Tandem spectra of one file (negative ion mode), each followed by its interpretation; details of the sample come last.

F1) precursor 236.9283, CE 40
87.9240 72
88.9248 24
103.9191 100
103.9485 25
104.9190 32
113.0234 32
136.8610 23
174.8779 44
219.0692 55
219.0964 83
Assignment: Reads as inorganic or metal-containing ion. The spectrum may be mixed. Eluted at 0.7 min.

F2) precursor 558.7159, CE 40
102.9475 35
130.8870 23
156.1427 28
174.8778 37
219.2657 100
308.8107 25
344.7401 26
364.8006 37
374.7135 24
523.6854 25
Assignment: Reads as inorganic or metal-containing ion. Eluted at 0.7 min.

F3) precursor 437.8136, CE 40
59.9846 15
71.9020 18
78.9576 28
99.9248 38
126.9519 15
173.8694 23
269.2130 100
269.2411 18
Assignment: Reads as inorganic or metal-containing ion. Eluted at 0.7 min.

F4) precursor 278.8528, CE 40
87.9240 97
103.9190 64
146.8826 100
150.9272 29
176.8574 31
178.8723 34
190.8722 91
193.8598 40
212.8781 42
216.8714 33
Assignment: Reads as inorganic or metal-containing ion. The spectrum may be mixed. Eluted at 0.7 min.

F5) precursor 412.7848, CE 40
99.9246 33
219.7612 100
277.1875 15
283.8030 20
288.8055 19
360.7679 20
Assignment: Reads as inorganic or metal-containing ion. Eluted at 0.7 min.

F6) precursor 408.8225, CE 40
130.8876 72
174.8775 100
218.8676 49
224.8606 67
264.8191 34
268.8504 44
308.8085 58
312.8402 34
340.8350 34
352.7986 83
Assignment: Reads as inorganic or metal-containing ion. The spectrum may be mixed. Eluted at 0.7 min.

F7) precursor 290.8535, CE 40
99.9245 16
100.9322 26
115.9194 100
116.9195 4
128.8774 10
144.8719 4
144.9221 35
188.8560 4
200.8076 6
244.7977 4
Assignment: Reads as inorganic or metal-containing ion. Eluted at 0.7 min.

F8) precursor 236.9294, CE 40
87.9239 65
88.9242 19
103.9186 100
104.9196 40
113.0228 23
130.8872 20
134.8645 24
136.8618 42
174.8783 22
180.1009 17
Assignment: Reads as inorganic or metal-containing ion. The spectrum may be mixed. Eluted at 0.7 min.

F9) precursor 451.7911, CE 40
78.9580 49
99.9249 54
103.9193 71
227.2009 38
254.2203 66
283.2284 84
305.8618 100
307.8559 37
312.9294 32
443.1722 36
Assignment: Reads as inorganic or metal-containing ion. Eluted at 0.7 min.

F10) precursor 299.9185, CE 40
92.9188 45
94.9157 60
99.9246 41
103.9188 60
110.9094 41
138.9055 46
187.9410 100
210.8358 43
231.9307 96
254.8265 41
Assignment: Reads as inorganic or metal-containing ion. Eluted at 0.7 min.

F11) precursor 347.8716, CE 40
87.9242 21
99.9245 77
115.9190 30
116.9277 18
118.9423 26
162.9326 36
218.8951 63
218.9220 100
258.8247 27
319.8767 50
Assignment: Reads as inorganic or metal-containing ion. Eluted at 0.7 min.

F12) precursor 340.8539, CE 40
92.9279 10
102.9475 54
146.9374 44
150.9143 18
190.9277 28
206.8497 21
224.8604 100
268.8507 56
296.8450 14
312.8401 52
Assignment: Reads as inorganic or metal-containing ion. The spectrum may be mixed. Eluted at 0.7 min.

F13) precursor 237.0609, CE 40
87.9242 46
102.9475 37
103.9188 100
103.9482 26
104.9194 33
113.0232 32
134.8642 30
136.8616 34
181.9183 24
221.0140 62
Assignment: Reads as inorganic or metal-containing ion. The spectrum may be mixed. Eluted at 0.7 min.

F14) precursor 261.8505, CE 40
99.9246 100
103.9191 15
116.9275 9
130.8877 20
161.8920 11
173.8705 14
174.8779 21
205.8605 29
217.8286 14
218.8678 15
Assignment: Reads as inorganic or metal-containing ion. Eluted at 0.7 min.

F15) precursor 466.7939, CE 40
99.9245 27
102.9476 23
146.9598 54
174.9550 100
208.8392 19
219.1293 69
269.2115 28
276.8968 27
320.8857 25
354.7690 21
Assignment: Reads as inorganic or metal-containing ion. The spectrum may be mixed. Eluted at 0.7 min.

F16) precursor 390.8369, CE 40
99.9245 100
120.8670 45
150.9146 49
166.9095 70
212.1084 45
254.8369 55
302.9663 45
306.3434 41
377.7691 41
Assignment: Reads as inorganic or metal-containing ion. Eluted at 0.7 min.

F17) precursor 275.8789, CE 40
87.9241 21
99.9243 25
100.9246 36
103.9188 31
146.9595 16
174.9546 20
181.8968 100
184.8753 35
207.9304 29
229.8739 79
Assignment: Reads as inorganic or metal-containing ion. The spectrum may be mixed. Eluted at 0.7 min.

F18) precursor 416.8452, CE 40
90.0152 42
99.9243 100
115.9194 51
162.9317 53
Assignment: Reads as inorganic or metal-containing ion. The spectrum may be mixed. Eluted at 0.7 min.

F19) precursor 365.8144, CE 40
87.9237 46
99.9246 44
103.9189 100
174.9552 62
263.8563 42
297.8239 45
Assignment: Reads as inorganic or metal-containing ion. The spectrum may be mixed. Eluted at 0.7 min.

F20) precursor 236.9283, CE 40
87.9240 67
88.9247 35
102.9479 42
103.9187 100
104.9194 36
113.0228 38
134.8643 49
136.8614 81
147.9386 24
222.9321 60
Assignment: Reads as inorganic or metal-containing ion. The spectrum may be mixed. Eluted at 0.7 min.

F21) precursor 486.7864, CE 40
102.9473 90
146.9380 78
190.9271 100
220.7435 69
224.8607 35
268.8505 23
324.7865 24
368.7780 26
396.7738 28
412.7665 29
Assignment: Reads as inorganic or metal-containing ion. The spectrum may be mixed. Eluted at 0.7 min.

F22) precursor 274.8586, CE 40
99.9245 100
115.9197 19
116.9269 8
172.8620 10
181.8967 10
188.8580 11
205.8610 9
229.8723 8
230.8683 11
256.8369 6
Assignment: Reads as inorganic or metal-containing ion. Eluted at 0.7 min.

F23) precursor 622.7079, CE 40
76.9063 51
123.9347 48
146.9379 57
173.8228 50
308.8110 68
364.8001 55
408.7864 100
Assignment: Reads as inorganic or metal-containing ion. Eluted at 0.7 min.

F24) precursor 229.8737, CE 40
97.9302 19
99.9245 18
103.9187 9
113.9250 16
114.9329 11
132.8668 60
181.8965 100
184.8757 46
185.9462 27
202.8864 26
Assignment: Reads as inorganic or metal-containing ion. The spectrum may be mixed. Eluted at 0.7 min.

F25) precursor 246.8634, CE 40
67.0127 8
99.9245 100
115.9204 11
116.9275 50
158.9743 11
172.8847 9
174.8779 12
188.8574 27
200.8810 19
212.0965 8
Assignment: Reads as inorganic or metal-containing ion. Eluted at 0.7 min.

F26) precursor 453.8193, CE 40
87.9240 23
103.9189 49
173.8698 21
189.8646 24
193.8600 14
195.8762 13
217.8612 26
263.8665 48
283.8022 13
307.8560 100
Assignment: Reads as inorganic or metal-containing ion. The spectrum may be mixed. Eluted at 0.7 min.

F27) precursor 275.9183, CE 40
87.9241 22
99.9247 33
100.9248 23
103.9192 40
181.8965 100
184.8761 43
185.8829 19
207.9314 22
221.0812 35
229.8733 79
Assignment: Reads as inorganic or metal-containing ion. The spectrum may be mixed. Eluted at 0.7 min.

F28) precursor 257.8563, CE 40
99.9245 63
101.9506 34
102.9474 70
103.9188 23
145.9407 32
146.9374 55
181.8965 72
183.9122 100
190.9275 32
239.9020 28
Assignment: Reads as inorganic or metal-containing ion. The spectrum may be mixed. Eluted at 0.7 min.

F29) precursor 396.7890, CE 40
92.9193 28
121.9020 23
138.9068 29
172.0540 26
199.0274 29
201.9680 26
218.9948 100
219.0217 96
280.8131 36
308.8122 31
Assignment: Reads as inorganic or metal-containing ion. This scan alone may not settle the call. The spectrum may be mixed. Eluted at 0.7 min.

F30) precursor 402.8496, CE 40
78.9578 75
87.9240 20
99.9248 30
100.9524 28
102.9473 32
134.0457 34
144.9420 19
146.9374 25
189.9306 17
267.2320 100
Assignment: Reads as inorganic or metal-containing ion. The spectrum may be mixed. Eluted at 0.7 min.

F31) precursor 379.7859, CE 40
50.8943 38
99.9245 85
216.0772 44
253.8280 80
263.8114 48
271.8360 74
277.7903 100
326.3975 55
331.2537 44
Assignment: Reads as inorganic or metal-containing ion. Eluted at 0.8 min.

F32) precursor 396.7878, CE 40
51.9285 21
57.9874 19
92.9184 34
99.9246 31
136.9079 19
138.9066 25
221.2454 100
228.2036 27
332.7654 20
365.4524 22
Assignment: Reads as inorganic or metal-containing ion. Eluted at 0.8 min.

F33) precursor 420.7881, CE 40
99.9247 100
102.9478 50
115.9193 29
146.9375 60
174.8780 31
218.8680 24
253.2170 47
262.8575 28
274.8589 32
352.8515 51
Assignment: Reads as inorganic or metal-containing ion. The spectrum may be mixed. Eluted at 0.8 min.

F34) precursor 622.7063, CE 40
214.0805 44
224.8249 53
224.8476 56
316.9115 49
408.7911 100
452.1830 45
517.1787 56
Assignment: Reads as inorganic or metal-containing ion. Eluted at 0.8 min.

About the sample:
Organism or sample type: Edwardsiella tarda
Mass spectrometer: Agilent 6470A
Sample: treatment: control (no arginine); material: Bacterial cells; strain: ATCC 15947; time: 5 h; medium: M9 minimal medium; sample source: Wild-type
Dataset: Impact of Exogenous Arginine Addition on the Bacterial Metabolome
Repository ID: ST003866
